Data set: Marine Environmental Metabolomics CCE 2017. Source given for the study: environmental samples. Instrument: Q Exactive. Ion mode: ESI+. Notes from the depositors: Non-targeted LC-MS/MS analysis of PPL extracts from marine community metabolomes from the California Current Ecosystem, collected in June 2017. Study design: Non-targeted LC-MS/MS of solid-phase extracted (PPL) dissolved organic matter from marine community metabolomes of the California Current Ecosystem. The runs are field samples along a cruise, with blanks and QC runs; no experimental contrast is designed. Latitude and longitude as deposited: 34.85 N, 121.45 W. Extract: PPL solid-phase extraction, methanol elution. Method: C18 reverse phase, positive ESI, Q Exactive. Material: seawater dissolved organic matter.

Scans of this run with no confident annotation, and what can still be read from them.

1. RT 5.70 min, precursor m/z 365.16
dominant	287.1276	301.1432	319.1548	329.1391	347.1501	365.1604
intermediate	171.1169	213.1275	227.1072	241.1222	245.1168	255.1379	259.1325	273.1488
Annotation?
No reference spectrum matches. No confident formula. Small ions: 171.1169 C13H15+.

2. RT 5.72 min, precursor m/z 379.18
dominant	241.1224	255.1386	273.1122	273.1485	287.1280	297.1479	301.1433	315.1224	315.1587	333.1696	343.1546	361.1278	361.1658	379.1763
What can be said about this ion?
Reads as calcium adduct ion (CaC16H34NO4Cl+).

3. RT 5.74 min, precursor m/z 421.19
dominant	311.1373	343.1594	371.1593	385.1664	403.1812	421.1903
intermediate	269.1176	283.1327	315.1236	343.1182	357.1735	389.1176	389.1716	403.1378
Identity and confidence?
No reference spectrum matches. No confident formula.

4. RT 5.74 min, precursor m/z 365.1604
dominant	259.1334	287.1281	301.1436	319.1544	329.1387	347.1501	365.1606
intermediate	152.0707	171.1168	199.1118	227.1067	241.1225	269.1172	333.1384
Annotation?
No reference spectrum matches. No confident formula. Small ions: 171.1168 C13H15+, 152.0707 C8H10NO2+.

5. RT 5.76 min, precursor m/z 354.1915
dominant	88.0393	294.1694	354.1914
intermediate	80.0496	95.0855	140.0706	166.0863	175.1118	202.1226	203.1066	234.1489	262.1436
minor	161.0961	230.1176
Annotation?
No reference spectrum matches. No confident formula. Small ions: 140.0706 C7H10NO2+, 95.0855 C7H11+, 88.0393 C3H6NO2+, 80.0496 C5H6N+.

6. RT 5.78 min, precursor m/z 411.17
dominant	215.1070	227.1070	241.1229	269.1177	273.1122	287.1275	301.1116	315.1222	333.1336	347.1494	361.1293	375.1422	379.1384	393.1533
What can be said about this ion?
Reads as calcium adduct ion (CaC16H34NO6Cl+).

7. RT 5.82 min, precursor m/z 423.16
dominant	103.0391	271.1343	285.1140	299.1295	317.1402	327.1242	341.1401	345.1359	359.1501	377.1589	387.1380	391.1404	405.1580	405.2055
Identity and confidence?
Reads as calcium adduct ion (CaC16H33NO7S+).

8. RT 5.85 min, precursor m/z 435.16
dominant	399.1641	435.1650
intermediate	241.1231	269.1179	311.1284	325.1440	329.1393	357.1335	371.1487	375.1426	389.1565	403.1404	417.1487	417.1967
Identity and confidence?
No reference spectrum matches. No confident formula.

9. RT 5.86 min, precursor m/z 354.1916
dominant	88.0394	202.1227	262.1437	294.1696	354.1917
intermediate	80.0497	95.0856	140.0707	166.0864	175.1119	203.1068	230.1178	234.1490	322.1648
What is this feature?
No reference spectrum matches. No confident formula. Small ions: 140.0707 C7H10NO2+, 95.0856 C7H11+, 88.0394 C3H6NO2+, 80.0497 C5H6N+.

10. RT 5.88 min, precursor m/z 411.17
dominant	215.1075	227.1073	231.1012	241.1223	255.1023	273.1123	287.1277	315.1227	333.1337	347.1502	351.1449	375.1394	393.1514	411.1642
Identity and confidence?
Reads as calcium adduct ion (CaC16H34NO6Cl+).

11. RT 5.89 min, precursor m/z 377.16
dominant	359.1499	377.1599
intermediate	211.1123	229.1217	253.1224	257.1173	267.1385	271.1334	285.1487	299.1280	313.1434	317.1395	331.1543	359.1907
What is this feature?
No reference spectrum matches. No confident formula.

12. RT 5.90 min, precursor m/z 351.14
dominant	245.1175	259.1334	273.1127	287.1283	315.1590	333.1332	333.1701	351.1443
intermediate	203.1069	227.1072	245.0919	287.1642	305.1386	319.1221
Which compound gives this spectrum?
Reads as calcium adduct ion (CaC18H28O2Cl+).

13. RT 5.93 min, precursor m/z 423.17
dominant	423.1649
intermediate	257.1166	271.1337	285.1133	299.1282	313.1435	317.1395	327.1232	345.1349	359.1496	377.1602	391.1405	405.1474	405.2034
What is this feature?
Reads as calcium adduct ion (CaC17H34NO6Cl+).

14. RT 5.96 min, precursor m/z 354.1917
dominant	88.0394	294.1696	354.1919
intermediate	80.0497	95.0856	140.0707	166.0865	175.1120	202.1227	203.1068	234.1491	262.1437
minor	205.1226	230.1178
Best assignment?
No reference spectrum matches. No confident formula. Small ions: 140.0707 C7H10NO2+, 95.0856 C7H11+, 88.0394 C3H6NO2+, 80.0497 C5H6N+.

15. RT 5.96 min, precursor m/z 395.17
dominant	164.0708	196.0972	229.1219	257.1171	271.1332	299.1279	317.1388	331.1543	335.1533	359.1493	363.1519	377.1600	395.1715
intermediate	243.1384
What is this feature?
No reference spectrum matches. No confident formula.
